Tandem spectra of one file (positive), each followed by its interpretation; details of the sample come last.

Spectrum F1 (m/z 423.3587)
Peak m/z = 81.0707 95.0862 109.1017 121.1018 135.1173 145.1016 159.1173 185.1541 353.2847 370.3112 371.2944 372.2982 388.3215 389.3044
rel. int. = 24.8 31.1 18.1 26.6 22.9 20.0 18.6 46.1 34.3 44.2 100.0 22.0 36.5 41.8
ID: Precursor loses H2O + NH3 to 388.3215. By mass alone: 159.1173 C12H15+, 145.1016 C11H13+, 135.1173 C10H15+, 121.1018 C9H13+, 109.1017 C8H13+, 95.0862 C7H11+, 81.0707 C6H9+. No formula scored well. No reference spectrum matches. RT 4.2 min.

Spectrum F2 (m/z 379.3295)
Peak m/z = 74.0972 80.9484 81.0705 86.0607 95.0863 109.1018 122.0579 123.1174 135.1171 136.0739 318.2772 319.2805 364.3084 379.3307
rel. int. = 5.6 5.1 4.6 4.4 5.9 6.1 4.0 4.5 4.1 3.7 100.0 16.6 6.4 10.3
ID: By mass alone: 109.1018 C8H13+, 95.0863 C7H11+, 74.0972 C4H12N+. No formula scored well. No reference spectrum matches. RT 4.3 min.

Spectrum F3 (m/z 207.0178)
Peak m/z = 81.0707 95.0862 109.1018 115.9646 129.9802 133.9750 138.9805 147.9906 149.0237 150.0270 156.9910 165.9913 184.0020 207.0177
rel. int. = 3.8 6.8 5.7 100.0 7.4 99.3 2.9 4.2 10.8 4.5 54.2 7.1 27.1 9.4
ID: No formula scored well. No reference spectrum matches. RT 4.4 min.

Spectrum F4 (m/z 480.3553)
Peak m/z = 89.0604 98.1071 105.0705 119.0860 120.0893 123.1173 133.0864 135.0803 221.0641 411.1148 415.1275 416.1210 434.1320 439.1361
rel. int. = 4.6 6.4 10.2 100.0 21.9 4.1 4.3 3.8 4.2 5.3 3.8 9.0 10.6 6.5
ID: By mass alone: 119.0860 C9H11+, 105.0705 C8H9+. Tentative formulas, best first: C24H50NO8+ (score 0.08, explains 49%). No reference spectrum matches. RT 4.5 min.

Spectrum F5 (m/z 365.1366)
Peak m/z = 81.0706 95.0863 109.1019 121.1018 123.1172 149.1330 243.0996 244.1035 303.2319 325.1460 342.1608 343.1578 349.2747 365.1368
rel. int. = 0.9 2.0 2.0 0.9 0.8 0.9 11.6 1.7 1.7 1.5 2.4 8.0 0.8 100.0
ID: Ion C20H22NaO5+, likely [M+Na]+ of C20H22O5; structure open. (p = 0.77). RT 4.5 min.
Annotated peaks: m/z 81.0706 C6H9+ | m/z 95.0863 C7H11+ | m/z 109.1019 C8H13+ | m/z 121.1018 C9H13+ | m/z 123.1172 C9H15+ | m/z 149.1330 C11H17+ | m/z 243.0996 C13H16NaO3+ | m/z 325.1460 C20H21O4+ (loss of HNaO) | m/z 365.1368 C20H22NaO5+ (precursor)

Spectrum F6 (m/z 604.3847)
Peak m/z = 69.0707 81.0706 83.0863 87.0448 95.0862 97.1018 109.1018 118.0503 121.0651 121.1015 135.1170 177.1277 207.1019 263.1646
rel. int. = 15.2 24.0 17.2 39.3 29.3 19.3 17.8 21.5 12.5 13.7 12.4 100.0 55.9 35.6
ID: Tentative composition C34H54NO8+. (p = 0.86). RT 4.7 min.
Annotated peaks: m/z 69.0707 C5H9+ | m/z 81.0706 C6H9+ | m/z 83.0863 C6H11+ | m/z 87.0448 C4H7O2+ | m/z 95.0862 C7H11+ | m/z 97.1018 C7H13+ | m/z 109.1018 C8H13+ | m/z 121.0651 C8H9O+ | m/z 121.1015 C9H13+ | m/z 135.1170 C10H15+ | m/z 177.1277 C12H17O+ | m/z 207.1019 C12H15O3+ | m/z 263.1646 C16H23O3+

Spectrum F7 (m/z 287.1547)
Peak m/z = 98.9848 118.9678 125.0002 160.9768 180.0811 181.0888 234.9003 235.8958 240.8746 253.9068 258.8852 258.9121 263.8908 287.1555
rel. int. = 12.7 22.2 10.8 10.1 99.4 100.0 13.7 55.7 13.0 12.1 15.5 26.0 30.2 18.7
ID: Ion C20H19N2+, likely [M+H]+ of C20H18N2; structure open. RT 4.9 min.

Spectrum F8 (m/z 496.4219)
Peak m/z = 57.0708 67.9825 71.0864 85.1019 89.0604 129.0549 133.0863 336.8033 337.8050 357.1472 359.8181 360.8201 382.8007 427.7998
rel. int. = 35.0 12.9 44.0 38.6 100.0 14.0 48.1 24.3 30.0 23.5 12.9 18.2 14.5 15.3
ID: Ion C26H58NO7+, likely [M+NH4]+ of C26H54O7; structure open. Class: Organooxygen compounds. (p = 0.74). RT 5.2 min.
Ranked candidates for C26H54O7 [M+NH4]+: 3,6,9,12,15,18-Hexaoxadotriacontan-1-ol, CCCCCCCCCCCCCCOCCOCCOCCOCCOCCOCCO (0.39) | CCCCCCCCCCOCCOCCOCCOCCOCCOCCCCCCO (0.04) | CCCCCCCCOCCOCCOCCOCCOCCOCCOCCCCCC (0.04) | CCCCCCCCCCOCCOCCOCCOCCOCCOCCOCCCC (0.03) | not listed (0.50)
Annotated peaks: m/z 57.0708 C4H9+ | m/z 71.0864 C5H11+ | m/z 85.1019 C6H13+ | m/z 129.0549 C6H9O3+

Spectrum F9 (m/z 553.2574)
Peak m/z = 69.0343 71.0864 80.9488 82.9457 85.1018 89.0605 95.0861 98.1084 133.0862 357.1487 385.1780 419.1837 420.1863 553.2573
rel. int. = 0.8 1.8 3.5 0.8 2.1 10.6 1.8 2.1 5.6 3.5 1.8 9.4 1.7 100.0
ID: By mass alone: 95.0861 C7H11+, 89.0605 C4H9O2+, 85.1018 C6H13+, 71.0864 C5H11+, 69.0343 C4H5O+. Often a marker: 89.0605 (polyethylene glycol unit); isomers are possible. No formula scored well. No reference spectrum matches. RT 5.4 min.

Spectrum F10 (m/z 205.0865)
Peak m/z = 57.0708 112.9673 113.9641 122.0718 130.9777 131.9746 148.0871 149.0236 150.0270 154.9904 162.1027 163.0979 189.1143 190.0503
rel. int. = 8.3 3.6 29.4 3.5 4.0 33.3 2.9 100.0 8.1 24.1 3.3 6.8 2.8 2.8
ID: [M+H-H2O]+ of C12H14O4; a weak lead is Monobutyl phthalate, CCCCOC(=O)c1ccccc1C(=O)O or something close to it. (p = 0.63). RT 5.7 min.
Ranked candidates for C12H14O4 [M+H-H2O]+: Monobutyl phthalate, CCCCOC(=O)c1ccccc1C(=O)O (0.33) | not listed (0.67)
Annotated peaks: m/z 57.0708 C4H9+ | m/z 149.0236 C8H5O3+ (loss of C4H8)

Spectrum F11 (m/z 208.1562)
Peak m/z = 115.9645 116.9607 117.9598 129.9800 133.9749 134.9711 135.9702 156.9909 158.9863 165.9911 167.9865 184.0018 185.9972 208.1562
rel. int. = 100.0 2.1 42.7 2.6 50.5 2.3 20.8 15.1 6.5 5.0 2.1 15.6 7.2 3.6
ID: Tentative composition C10H18N5+. This spectrum alone may not be enough to confirm it. Much of the strong signal is not assigned to this ion. RT 7.1 min.

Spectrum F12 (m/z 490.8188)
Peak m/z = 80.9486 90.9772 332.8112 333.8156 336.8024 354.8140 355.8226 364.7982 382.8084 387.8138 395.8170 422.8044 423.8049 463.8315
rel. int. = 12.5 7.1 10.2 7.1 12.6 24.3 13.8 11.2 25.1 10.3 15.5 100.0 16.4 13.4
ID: Likely inorganic or metal-containing ion. (p = 0.80). RT 7.2 min.

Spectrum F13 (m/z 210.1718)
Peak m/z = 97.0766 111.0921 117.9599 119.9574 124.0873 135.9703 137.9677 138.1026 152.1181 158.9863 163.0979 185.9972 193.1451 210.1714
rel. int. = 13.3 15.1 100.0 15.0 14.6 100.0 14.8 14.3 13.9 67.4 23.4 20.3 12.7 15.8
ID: Precursor loses NH3 to 193.1451. By mass alone: 138.1026 C7H12N3+, 124.0873 C6H10N3+, 111.0921 C6H11N2+, 97.0766 C5H9N2+. No formula scored well. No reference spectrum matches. RT 8.3 min.

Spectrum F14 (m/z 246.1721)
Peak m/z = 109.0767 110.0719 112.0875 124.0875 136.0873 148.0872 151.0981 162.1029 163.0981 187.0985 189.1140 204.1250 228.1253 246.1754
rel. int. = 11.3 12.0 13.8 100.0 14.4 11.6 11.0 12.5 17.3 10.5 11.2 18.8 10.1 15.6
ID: Precursor loses C3H6 to 204.1250, C3H9N to 187.0985. By mass alone: 162.1029 C9H12N3+, 148.0872 C8H10N3+, 136.0873 C7H10N3+, 124.0875 C6H10N3+, 112.0875 C5H10N3+, 110.0719 C5H8N3+, 109.0767 C6H9N2+. Tentative formulas, best first: C13H20N5+ (score 0.37, explains 92%). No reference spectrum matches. RT 8.8 min.

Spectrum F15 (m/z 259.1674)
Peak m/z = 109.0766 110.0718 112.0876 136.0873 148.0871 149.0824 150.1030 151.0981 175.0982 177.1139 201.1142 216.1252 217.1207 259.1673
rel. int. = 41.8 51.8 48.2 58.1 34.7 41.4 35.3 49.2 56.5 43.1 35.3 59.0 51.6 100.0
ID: Tentative composition C13H19N6+. This ion alone may not settle the call. (p = 0.76). RT 8.9 min.
Annotated peaks: m/z 109.0766 C6H9N2+ | m/z 110.0718 C5H8N3+ | m/z 112.0876 C5H10N3+ | m/z 136.0873 C7H10N3+ | m/z 148.0871 C8H10N3+ | m/z 149.0824 C7H9N4+ | m/z 150.1030 C8H12N3+ | m/z 151.0981 C7H11N4+ | m/z 175.0982 C9H11N4+ (loss of C4H8N2) | m/z 201.1142 C11H13N4+ (loss of C2H6N2) | m/z 216.1252 C11H14N5+ (loss of C2H5N) | m/z 217.1207 C10H13N6+ (loss of C3H6) | m/z 259.1673 C13H19N6+ (precursor)

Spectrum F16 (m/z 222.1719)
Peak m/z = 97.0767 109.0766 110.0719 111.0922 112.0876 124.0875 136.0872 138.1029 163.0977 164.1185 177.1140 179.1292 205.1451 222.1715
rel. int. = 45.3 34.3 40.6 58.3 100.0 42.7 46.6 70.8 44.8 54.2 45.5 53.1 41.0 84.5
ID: Tentative composition C11H20N5+. This spectrum alone may not be enough to confirm it. (p = 0.81). RT 8.9 min.
Annotated peaks: m/z 97.0767 C5H9N2+ | m/z 109.0766 C6H9N2+ | m/z 110.0719 C5H8N3+ | m/z 111.0922 C6H11N2+ | m/z 112.0876 C5H10N3+ | m/z 124.0875 C6H10N3+ (loss of C5H10N2) | m/z 136.0872 C7H10N3+ (loss of C4H10N2) | m/z 138.1029 C7H12N3+ (loss of C4H8N2) | m/z 163.0977 C8H11N4+ (loss of C3H9N) | m/z 164.1185 C9H14N3+ (loss of C2H6N2) | m/z 179.1292 C9H15N4+ (loss of C2H5N) | m/z 205.1451 C11H17N4+ (loss of NH3) | m/z 222.1715 C11H20N5+ (precursor)

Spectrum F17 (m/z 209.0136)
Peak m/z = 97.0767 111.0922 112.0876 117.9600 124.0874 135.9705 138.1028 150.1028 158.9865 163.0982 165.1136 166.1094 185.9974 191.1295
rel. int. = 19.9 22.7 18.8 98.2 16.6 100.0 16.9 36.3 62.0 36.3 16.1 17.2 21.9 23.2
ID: No formula scored well. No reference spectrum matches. RT 9.4 min.

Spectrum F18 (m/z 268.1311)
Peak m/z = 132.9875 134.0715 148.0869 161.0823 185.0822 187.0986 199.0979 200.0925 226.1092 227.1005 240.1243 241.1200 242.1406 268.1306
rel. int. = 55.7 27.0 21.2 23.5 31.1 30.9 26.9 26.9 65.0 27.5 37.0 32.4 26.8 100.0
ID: Precursor loses HCN to 241.1200. By mass alone: 148.0869 C8H10N3+, 134.0715 C7H8N3+. No formula scored well. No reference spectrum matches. RT 10.2 min.

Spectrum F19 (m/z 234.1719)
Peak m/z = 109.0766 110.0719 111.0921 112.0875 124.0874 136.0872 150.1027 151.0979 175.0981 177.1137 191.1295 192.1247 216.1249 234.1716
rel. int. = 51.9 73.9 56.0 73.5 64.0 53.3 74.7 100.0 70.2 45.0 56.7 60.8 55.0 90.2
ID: Precursor loses C3H6 to 192.1247, C3H9N to 175.0981. Tentative formulas, best first: C12H20N5+ (score 0.51, explains 86%). If C12H20N5+: assigned ions: 192.1247 C9H14N5+, 191.1295 C10H15N4+, 175.0981 C9H11N4+, 151.0979 C7H11N4+, 150.1027 C8H12N3+, 136.0872 C7H10N3+, 124.0874 C6H10N3+, 112.0875 C5H10N3+, 111.0921 C6H11N2+, 110.0719 C5H8N3+, 109.0766 C6H9N2+. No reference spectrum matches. RT 11.4 min.

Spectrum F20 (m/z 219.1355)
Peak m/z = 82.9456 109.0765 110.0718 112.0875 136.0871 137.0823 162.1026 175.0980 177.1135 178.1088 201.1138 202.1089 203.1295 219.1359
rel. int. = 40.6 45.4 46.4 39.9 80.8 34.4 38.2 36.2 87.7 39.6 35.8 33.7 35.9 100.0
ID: Tentative composition C10H15N6+. This ion alone may not settle the call. (p = 0.81). RT 12.0 min.
Annotated peaks: m/z 109.0765 C6H9N2+ | m/z 110.0718 C5H8N3+ | m/z 112.0875 C5H10N3+ | m/z 136.0871 C7H10N3+ (loss of C3H5N3) | m/z 137.0823 C6H9N4+ (loss of C4H6N2) | m/z 162.1026 C9H12N3+ (loss of CH3N3) | m/z 175.0980 C9H11N4+ (loss of CH4N2) | m/z 178.1088 C8H12N5+ (loss of C2H3N) | m/z 202.1089 C10H12N5+ (loss of NH3) | m/z 219.1359 C10H15N6+ (precursor)

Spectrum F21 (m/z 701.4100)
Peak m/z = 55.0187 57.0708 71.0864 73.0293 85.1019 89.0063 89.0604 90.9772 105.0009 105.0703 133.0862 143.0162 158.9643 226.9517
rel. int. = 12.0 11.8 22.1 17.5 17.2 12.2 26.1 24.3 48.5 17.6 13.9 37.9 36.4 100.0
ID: By mass alone: 105.0703 C8H9+, 89.0604 C4H9O2+, 85.1019 C6H13+, 73.0293 C3H5O2+, 71.0864 C5H11+, 57.0708 C4H9+, 55.0187 C3H3O+. Often a marker: 89.0604 (polyethylene glycol unit); isomers are possible. No formula scored well. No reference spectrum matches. RT 12.2 min.

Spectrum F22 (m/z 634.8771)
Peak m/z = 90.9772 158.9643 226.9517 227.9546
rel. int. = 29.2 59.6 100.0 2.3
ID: Likely inorganic or metal-containing ion. (p = 0.80). RT 12.4 min.

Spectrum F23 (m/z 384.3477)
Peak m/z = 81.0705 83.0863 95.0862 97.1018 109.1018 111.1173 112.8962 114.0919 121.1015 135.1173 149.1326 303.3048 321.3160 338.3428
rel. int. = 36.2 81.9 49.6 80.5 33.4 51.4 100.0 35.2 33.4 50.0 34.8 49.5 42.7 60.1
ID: Ion C23H46NO3+, likely [M+H]+ of C23H45NO3; structure open. (p = 0.92). RT 12.5 min.
Ranked candidates for C23H45NO3 [M+H]+: 23-amino-23-oxotricosanoic acid, NC(=O)CCCCCCCCCCCCCCCCCCCCCC(=O)O (0.14) | not listed (0.86)
Annotated peaks: m/z 81.0705 C6H9+ | m/z 83.0863 C6H11+ | m/z 95.0862 C7H11+ | m/z 97.1018 C7H13+ | m/z 109.1018 C8H13+ | m/z 111.1173 C8H15+ | m/z 114.0919 C6H12NO+ | m/z 121.1015 C9H13+ | m/z 135.1173 C10H15+ | m/z 149.1326 C11H17+ | m/z 303.3048 C22H39+ (loss of CH7NO3) | m/z 321.3160 C22H41O+ (loss of CH5NO2) | m/z 338.3428 C22H44NO+ (loss of CH2O2)

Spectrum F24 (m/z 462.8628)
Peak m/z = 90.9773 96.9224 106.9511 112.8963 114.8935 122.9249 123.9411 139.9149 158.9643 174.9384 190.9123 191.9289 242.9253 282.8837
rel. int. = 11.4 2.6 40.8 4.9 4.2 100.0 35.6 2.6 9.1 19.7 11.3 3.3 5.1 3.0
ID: Likely inorganic or metal-containing ion. (p = 0.80). RT 12.5 min.

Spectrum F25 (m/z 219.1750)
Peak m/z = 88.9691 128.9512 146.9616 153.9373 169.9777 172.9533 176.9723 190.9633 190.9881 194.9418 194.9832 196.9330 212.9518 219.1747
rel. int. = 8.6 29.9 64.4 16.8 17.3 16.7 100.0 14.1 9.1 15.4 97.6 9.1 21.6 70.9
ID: Tentative composition C15H23O+. This spectrum alone may not be enough to confirm it. Much of the strong signal is not assigned to this ion. RT 13.0 min.

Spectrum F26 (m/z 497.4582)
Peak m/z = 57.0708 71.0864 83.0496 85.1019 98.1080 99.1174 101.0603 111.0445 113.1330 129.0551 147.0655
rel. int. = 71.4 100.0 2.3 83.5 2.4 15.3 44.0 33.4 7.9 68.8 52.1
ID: Tentative formulas, best first: C31H61O4+ (score 0.82, explains 90%). Top candidate: [M+H]+ of C31H60O4. If C31H61O4+: fragment formulas: 147.0655 C6H11O4+, 129.0551 C6H9O3+, 113.1330 C8H17+, 111.0445 C6H7O2+, 101.0603 C5H9O2+, 99.1174 C7H15+, 85.1019 C6H13+, 71.0864 C5H11+, 57.0708 C4H9+. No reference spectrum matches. RT 13.3 min.

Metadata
Sample origin: Mus musculus
MS platform: Q Exactive Plus
Strain: Neuro-2a
Treatment: imidacloprid
Material: cells
Dataset: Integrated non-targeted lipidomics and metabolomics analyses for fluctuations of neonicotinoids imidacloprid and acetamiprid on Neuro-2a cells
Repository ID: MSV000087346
